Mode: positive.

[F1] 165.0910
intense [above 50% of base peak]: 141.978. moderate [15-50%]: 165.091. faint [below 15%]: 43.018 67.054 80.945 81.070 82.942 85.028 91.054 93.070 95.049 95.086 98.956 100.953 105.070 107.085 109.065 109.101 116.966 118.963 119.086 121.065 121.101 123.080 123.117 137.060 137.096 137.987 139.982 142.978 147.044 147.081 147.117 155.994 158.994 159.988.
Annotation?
The ion is C10H13O2+. Some main peaks are unassigned, so the spectrum may be mixed. Retention 0.5 min.

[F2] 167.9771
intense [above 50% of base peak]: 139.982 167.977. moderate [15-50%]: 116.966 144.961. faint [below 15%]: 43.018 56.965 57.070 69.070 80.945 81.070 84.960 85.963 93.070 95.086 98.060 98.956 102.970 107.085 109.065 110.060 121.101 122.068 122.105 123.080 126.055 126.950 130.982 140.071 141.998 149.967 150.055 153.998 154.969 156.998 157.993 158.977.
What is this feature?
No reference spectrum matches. Formula: undetermined. Mass differences fit CO to 139.982. Retention 0.5 min.

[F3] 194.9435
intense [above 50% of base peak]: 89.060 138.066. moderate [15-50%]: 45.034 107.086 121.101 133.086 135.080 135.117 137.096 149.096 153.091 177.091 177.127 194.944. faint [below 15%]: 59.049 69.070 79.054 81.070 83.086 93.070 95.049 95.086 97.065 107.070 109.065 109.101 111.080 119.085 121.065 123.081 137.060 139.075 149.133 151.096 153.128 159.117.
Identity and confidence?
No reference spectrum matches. Formula: undetermined. Retention 0.5 min.

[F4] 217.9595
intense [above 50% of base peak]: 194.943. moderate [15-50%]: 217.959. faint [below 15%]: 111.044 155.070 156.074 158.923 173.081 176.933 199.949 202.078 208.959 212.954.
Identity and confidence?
Reads as salt cluster ion (C4H7NO3NaK2+). Retention 0.5 min.

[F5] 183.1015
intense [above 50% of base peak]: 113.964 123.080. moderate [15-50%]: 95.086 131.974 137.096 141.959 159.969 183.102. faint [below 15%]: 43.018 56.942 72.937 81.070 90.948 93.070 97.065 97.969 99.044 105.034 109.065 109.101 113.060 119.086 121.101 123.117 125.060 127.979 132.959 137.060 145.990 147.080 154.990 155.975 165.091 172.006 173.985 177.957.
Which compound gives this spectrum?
The ion is C10H15O3+. This ion alone may not settle the call. Some main peaks are unassigned, so the spectrum may be mixed. Retention 0.6 min.

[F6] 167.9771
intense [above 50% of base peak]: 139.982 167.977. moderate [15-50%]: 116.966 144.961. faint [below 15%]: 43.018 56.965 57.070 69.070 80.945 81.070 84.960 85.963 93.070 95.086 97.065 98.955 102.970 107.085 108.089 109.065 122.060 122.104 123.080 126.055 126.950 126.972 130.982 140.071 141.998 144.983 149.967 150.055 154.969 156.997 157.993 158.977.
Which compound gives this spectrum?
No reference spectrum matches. Formula: undetermined. Mass differences fit CO to 139.982. Retention 0.6 min.

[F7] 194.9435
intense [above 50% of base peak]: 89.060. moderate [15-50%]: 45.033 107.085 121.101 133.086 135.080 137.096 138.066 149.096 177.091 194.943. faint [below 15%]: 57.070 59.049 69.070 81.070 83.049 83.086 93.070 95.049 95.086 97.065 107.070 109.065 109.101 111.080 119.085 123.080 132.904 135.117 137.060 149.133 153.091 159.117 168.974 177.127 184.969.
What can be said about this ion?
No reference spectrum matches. Formula: undetermined. Retention 0.6 min.

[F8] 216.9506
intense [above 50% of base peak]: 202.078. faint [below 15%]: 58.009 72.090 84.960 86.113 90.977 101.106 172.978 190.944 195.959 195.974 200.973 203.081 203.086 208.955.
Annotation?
Reads as inorganic or metal-containing ion. This scan alone may not settle the call. Retention 0.7 min.

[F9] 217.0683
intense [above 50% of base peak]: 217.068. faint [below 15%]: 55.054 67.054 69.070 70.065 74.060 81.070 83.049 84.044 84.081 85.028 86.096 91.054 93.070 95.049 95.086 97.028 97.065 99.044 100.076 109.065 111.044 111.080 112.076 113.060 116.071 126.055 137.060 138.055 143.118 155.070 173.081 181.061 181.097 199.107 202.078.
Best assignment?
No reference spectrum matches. Formula: undetermined. Fragments with one fitting formula: 138.055 C7H8NO2+, 126.055 C6H8NO2+, 112.076 C6H10NO+, 93.070 C7H9+, 91.054 C7H7+, 84.044 C4H6NO+, 74.060 C3H8NO+, 70.065 C4H8N+, 67.054 C5H7+, 55.054 C4H7+. Retention 0.8 min.

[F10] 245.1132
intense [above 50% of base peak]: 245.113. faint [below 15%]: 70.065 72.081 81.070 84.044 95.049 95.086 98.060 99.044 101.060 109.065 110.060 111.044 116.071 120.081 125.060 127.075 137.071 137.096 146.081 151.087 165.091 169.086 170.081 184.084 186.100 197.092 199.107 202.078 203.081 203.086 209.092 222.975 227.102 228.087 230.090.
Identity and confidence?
[M+H]+ of C10H16N2O5, probably palythine, COC1C(=N)CC(O)(CO)CC1=NCC(=O)O. Class: Carboxylic acids and derivatives. Retention 0.9 min.
Structure candidates for C10H16N2O5 [M+H]+, most likely first: palythine, COC1C(=N)CC(O)(CO)CC1=NCC(=O)O: 80%; none of these: 20%
Peak assignments: 245.113 = C10H17N2O5+ precursor; 230.090 = C9H14N2O5+•; 228.087 = C10H14NO5+ (NH3 lost); 227.102 = C10H15N2O4+ (H2O lost); 209.092 = C10H13N2O3+ (2 H2O lost); 199.107 = C9H15N2O3+ (CH2O2 lost); 197.092 = C9H13N2O3+ (CH4O2 lost); 170.081 = C8H12NO3+ (C2H5NO2 lost); 169.086 = C9H13O3+ (CH4N2O2 lost); 151.087 = C8H11N2O+ (C2H6O4 lost); 146.081 = C6H12NO3+ (C4H5NO2 lost); 137.071 = C7H9N2O+; 127.075 = C7H11O2+; 125.060 = C7H9O2+; 120.081 = C8H10N+; 116.071 = C5H10NO2+; 111.044 = C6H7O2+; 110.060 = C6H8NO+; 109.065 = C7H9O+; 101.060 = C5H9O2+; 99.044 = C5H7O2+; 98.060 = C5H8NO+; 95.086 = C7H11+; 95.049 = C6H7O+; 84.044 = C4H6NO+; 81.070 = C6H9+; 72.081 = C4H10N+; 70.065 = C4H8N+

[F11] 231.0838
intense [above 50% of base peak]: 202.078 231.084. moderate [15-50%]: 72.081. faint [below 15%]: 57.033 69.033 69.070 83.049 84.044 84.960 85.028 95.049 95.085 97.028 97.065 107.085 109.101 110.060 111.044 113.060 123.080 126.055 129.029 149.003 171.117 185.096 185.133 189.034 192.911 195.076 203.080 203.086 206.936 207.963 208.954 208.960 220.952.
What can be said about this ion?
Ion formula probably C8H16NaO6+. This scan alone may not settle the call. Retention 0.9 min.

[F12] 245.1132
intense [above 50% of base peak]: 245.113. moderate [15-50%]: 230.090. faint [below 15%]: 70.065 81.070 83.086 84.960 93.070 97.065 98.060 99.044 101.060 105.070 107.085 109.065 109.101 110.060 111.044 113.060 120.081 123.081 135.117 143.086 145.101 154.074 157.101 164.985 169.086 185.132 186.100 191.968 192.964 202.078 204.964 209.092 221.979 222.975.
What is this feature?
[M+H]+ of C10H16N2O5; best candidate, uncertain: palythine, COC1C(=N)CC(O)(CO)CC1=NCC(=O)O. Class: Carboxylic acids and derivatives. Retention 1.0 min.
Structure candidates for C10H16N2O5 [M+H]+, most likely first: palythine, COC1C(=N)CC(O)(CO)CC1=NCC(=O)O: 64%; none of these: 36%
Peak assignments: 245.113 = C10H17N2O5+ precursor; 230.090 = C9H14N2O5+•; 209.092 = C10H13N2O3+ (2 H2O lost); 169.086 = C9H13O3+ (CH4N2O2 lost); 154.074 = C7H10N2O2+•; 120.081 = C8H10N+; 113.060 = C6H9O2+; 111.044 = C6H7O2+; 110.060 = C6H8NO+; 109.101 = C8H13+; 109.065 = C7H9O+; 107.085 = C8H11+; 105.070 = C8H9+; 101.060 = C5H9O2+; 99.044 = C5H7O2+; 98.060 = C5H8NO+; 97.065 = C6H9O+; 93.070 = C7H9+; 83.086 = C6H11+; 81.070 = C6H9+; 70.065 = C4H8N+

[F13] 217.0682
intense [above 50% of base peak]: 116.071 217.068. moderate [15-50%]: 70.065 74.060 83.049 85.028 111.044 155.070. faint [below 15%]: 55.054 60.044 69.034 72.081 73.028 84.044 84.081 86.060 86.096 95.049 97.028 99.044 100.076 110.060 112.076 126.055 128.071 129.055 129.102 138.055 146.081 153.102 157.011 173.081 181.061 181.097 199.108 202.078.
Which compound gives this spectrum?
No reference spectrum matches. Formula: undetermined. Fragments with one fitting formula: 138.055 C7H8NO2+, 126.055 C6H8NO2+, 112.076 C6H10NO+, 110.060 C6H8NO+, 86.060 C4H8NO+, 84.044 C4H6NO+, 74.060 C3H8NO+, 73.028 C3H5O2+, 70.065 C4H8N+, 60.044 C2H6NO+, 55.054 C4H7+. Retention 1.0 min.

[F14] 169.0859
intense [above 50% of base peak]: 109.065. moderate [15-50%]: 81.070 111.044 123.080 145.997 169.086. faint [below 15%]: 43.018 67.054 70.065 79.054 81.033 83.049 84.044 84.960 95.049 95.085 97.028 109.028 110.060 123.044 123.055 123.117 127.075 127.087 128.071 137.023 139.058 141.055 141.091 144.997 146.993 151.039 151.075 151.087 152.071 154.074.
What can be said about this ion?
Ion C9H13O3+, likely [M+H]+ of C9H12O3; structure open. Retention 1.0 min.
Peak assignments: 169.086 = C9H13O3+ precursor; 151.075 = C9H11O2+ (H2O lost); 141.091 = C8H13O2+ (CO lost); 141.055 = C7H9O3+ (C2H4 lost); 127.075 = C7H11O2+ (C2H2O lost); 123.044 = C7H7O2+ (C2H6O lost); 111.044 = C6H7O2+ (C3H6O lost); 109.065 = C7H9O+ (C2H4O2 lost); 109.028 = C6H5O2+ (C3H8O lost); 97.028 = C5H5O2+ (C4H8O lost); 95.085 = C7H11+ (C2H2O3 lost); 95.049 = C6H7O+ (C3H6O2 lost); 83.049 = C5H7O+ (C4H6O2 lost); 81.070 = C6H9+ (C3H4O3 lost); 81.033 = C5H5O+ (C4H8O2 lost); 79.054 = C6H7+ (C3H6O3 lost); 67.054 = C5H7+; 43.018 = C2H3O+

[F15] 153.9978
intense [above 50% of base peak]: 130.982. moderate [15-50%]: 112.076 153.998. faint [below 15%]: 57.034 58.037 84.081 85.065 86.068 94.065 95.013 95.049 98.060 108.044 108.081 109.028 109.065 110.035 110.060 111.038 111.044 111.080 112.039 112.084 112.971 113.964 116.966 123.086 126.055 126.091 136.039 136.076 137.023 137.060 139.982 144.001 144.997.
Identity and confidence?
Reads as inorganic or metal-containing ion. This scan alone may not settle the call. Retention 1.0 min.

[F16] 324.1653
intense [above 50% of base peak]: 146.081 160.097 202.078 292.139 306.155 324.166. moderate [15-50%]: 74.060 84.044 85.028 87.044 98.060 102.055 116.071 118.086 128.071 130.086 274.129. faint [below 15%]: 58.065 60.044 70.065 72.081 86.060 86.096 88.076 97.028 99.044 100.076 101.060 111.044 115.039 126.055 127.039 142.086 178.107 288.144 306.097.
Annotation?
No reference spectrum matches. Formula: undetermined. Mass differences fit H2O to 306.155, CH4O to 292.139, 2 H2O to 288.144, C6H10O4 to 178.107. Fragments with one fitting formula: 160.097 C7H14NO3+, 146.081 C6H12NO3+, 142.086 C7H12NO2+, 130.086 C6H12NO2+, 128.071 C6H10NO2+, 118.086 C5H12NO2+, 116.071 C5H10NO2+, 115.039 C5H7O3+, 111.044 C6H7O2+, 102.055 C4H8NO2+, 101.060 C5H9O2+, 100.076 C5H10NO+, 99.044 C5H7O2+, 98.060 C5H8NO+, 97.028 C5H5O2+, 88.076 C4H10NO+, 87.044 C4H7O2+, 86.096 C5H12N+, 86.060 C4H8NO+, 85.028 C4H5O2+, 84.044 C4H6NO+, 74.060 C3H8NO+, 72.081 C4H10N+, 70.065 C4H8N+, 60.044 C2H6NO+, 58.065 C3H8N+. Retention 1.1 min.

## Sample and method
Mass spectrometer: Orbitrap Exploris 120
Preparation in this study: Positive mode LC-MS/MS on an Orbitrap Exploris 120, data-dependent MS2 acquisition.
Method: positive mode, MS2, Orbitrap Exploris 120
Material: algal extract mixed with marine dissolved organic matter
Data set: DOM Interlab LCMS Study - Lab 19
